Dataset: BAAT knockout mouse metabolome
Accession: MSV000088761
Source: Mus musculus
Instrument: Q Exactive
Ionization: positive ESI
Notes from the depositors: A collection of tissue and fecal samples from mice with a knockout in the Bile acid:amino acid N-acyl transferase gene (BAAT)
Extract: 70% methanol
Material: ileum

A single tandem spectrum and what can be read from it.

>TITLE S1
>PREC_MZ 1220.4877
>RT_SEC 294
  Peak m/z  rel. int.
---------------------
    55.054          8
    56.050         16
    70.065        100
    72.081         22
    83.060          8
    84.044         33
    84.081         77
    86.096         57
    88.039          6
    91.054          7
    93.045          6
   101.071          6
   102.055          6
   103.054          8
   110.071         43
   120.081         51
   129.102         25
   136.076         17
Low-mass fragments fit 136.076 C8H10NO+, 129.102 C6H13N2O+, 120.081 C8H10N+, 110.071 C5H8N3+, 103.054 C8H7+, 102.055 C4H8NO2+, 101.071 C4H9N2O+, 93.045 C5H5N2+, 91.054 C7H7+, 88.039 C3H6NO2+, 86.096 C5H12N+, 84.081 C5H10N+, 84.044 C4H6NO+, 83.060 C4H7N2+, 72.081 C4H10N+, 70.065 C4H8N+, 56.050 C3H6N+, 55.054 C4H7+. No confident formula. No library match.
